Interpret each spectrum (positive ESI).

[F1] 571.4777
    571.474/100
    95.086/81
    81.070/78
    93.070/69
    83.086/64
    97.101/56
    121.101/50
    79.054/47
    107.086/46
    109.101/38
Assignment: Fragments with one fitting formula: 109.101 C8H13+, 107.086 C8H11+, 97.101 C7H13+, 95.086 C7H11+, 93.070 C7H9+, 83.086 C6H11+, 81.070 C6H9+, 79.054 C6H7+. Formula: undetermined. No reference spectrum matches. Elutes at 351 s.

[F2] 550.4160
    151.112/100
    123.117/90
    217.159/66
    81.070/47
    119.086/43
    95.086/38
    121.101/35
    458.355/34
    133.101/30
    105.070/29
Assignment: Fragments with one fitting formula: 151.112 C10H15O+, 133.101 C10H13+, 123.117 C9H15+, 119.086 C9H11+, 105.070 C8H9+, 95.086 C7H11+, 81.070 C6H9+. Formula: undetermined. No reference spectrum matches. Elutes at 351 s.

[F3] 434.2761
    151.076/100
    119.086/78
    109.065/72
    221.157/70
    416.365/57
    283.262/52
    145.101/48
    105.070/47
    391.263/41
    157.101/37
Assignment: Fragments with one fitting formula: 157.101 C12H13+, 145.101 C11H13+, 119.086 C9H11+, 109.065 C7H9O+, 105.070 C8H9+. Ranked ion formulas (unconfirmed): C21H40NO8+ (75% of fragment height). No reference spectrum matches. Elutes at 352 s.

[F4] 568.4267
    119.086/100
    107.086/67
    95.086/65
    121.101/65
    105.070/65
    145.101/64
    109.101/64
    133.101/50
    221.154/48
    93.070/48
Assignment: Best ion formula, uncertain: C40H55O2+. What was isolated is the M+1 isotope of that ion. (p = 0.65). Elutes at 353 s.

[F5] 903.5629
    625.265/100 (C35H37N4O7+)
    538.256/76 (C29H36N3O7+)
    537.250/69 (C32H33N4O4+)
    565.244/52 (C33H33N4O5+)
    503.243/40
    626.269/40
    607.255/39 (C35H35N4O6+)
    903.565/39 (C55H75N4O7+ (precursor))
    566.247/31
    539.258/23
Assignment: Best ion formula, uncertain: C55H75N4O7+. This scan alone may not settle the call. (p = 0.80). Elutes at 352 s.
Possible structures for C55H74N4O7 [M+H]+ (probability): C=Cc1c(C)c2cc3nc(c4c5nc(cc6[nH]c(cc1[nH]2)c(C)c6CC)C(C)=C5C(=O)OC4(O)C(=O)OC)C(CCC(=O)OCC=C(C)CCCC(C)CCCC(C)CCCC(C)C)C3C (0.10); something else (0.90)

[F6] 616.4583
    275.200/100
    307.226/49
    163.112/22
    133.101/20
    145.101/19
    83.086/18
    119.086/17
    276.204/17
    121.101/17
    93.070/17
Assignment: Ranked ion formulas (unconfirmed): C37H62NO6+ (92% of fragment height). Under C37H62NO6+: fragment formulas: 307.226 C19H31O3+, 275.200 C18H27O2+, 163.112 C11H15O+, 145.101 C11H13+, 133.101 C10H13+, 119.086 C9H11+, 93.070 C7H9+, 83.086 C6H11+. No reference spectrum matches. Elutes at 354 s.

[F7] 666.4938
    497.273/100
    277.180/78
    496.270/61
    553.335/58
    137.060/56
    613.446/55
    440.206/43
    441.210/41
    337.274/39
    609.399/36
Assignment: Best ion formula, uncertain: C38H68NO8+. This scan alone may not settle the call. Elutes at 353 s.

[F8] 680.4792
    495.266/100 (C30H40O4P+)
    439.204/54 (C26H32O4P+)
    607.392/54 (C38H56O4P+)
    551.329/53 (C34H48O4P+)
    496.269/38
    663.454/31 (C42H64O4P+)
    383.141/28 (C22H24O4P+)
    608.395/27
    552.332/24
    664.458/19
Assignment: [M+NH4]+ of C42H63O4P, probably Tris(2,4-di-tert-butylphenyl)phosphate, CC(C)(C)c1ccc(OP(=O)(Oc2ccc(C(C)(C)C)cc2C(C)(C)C)Oc2ccc(C(C)(C)C)cc2C(C)(C)C)c(C(C)(C)C)c1. Class: Organic phosphoric acids and derivatives. (p = 0.85). Elutes at 349 s.
Possible structures for C42H63O4P [M+NH4]+ (probability): Tris(2,4-di-tert-butylphenyl)phosphate, CC(C)(C)c1ccc(OP(=O)(Oc2ccc(C(C)(C)C)cc2C(C)(C)C)Oc2ccc(C(C)(C)C)cc2C(C)(C)C)c(C(C)(C)C)c1 (0.85); something else (0.15)

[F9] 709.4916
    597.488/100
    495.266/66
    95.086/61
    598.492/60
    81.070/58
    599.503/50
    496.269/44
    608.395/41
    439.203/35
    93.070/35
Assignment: Fragments with one fitting formula: 95.086 C7H11+, 93.070 C7H9+, 81.070 C6H9+. Formula: undetermined. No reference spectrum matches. Elutes at 350 s.

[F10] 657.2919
    625.267/100 (C35H37N4O7+)
    613.304/69 (C35H41N4O6+)
    537.250/68
    597.273/62 (C34H37N4O6+)
    89.060/43
    626.282/35
    511.277/34
    598.289/32 (C35H40N3O6+)
    510.270/31
    538.265/31 (C30H38N2O7+•)
Assignment: Best ion formula, uncertain: C36H41N4O8+. This scan alone may not settle the call. (p = 0.73). Elutes at 348 s.
Possible structures for C36H40N4O8 [M+H]+ (probability): Cc1c2[nH]c(c1CCC(=O)O)C=c1[nH]c(c(CCC(=O)O)c1C)=Cc1[nH]c(c(CCC(=O)O)c1C)C=c1[nH]c(c(CCC(=O)O)c1C)=C2 (0.27); COC(=O)Cc1c(CC(=O)OC)c2cc3nc(cc4[nH]c(cc5nc(cc1[nH]2)C(C)(C)C=5)c(CC(=O)OC)c4CC(=O)OC)C(C)(C)C=3 (0.08); Cc1c2[nH]c(c1CCC(=O)O)C=c1[nH]c(c(CCC(=O)O)c1C)=Cc1[nH]c(c(C)c1CCC(=O)O)C=c1[nH]c(c(CCC(=O)O)c1C)=C2 (0.03); something else (0.62)

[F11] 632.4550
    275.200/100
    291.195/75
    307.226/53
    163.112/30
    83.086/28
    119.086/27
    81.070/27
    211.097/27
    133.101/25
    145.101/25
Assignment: Fragments with one fitting formula: 163.112 C11H15O+, 145.101 C11H13+, 133.101 C10H13+, 119.086 C9H11+, 83.086 C6H11+, 81.070 C6H9+. Ranked ion formulas (unconfirmed): C37H62NO7+ (100% of fragment height). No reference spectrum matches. Elutes at 348 s.

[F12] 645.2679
    645.267/100 (C36H38N4NaO6+ (precursor))
    75.044/71 (C3H7O2+)
    89.060/48
    93.070/40 (C7H9+)
    109.101/38 (C8H13+)
    81.070/37 (C6H9+)
    275.200/34 (C18H27O2+)
    121.101/31
    133.101/31 (C10H13+)
    225.116/31 (C15H15NO+•)
Assignment: Likely formula C36H38N4O6 ([M+Na]+, ion C36H38N4NaO6+). Class: Tetrapyrroles and derivatives. Another ion of the same compound would help confirm this. (p = 0.85). Elutes at 352 s.

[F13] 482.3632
    222.149/100 (C13H20NO2+)
    136.076/73 (C8H10NO+)
    204.139/37 (C13H18NO+)
    482.363/25 (C31H48NO3+ (precursor))
    124.076/21 (C7H10NO+)
    223.153/16
    97.065/12 (C6H9O+)
    98.097/6 (C6H12N+)
    137.079/6
    89.060/6
Assignment: Best ion formula, uncertain: C31H48NO3+. Another ion of the same compound would help confirm this. (p = 0.89). Elutes at 349 s.

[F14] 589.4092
    177.055/100 (C10H9O3+)
    145.029/26 (C9H5O2+)
    178.058/11
    95.086/5 (C7H11+)
    277.216/4
    313.273/3
Assignment: Best ion formula, uncertain: C35H57O7+. (p = 0.80). Elutes at 352 s.

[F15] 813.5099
    813.512/100 (C45H74NaO11+ (precursor))
    519.294/22
    535.287/17 (C27H44NaO9+)
    313.274/14 (C19H37O3+)
    95.087/11 (C7H11+)
    392.214/10 (C29H28O+•)
    109.103/8
    83.086/8 (C6H11+)
    520.305/7 (C29H44O8+•)
    93.070/7 (C7H9+)
Assignment: Best ion formula, uncertain: C45H74NaO11+. This scan alone may not settle the call. (p = 0.77). Elutes at 353 s.

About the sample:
Organism: Zea mays
Acquired on: Q-Exactive
Preparation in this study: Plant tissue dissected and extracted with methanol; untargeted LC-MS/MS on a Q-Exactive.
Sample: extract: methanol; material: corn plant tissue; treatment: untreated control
Study: Corn-Bacillus Interaction V
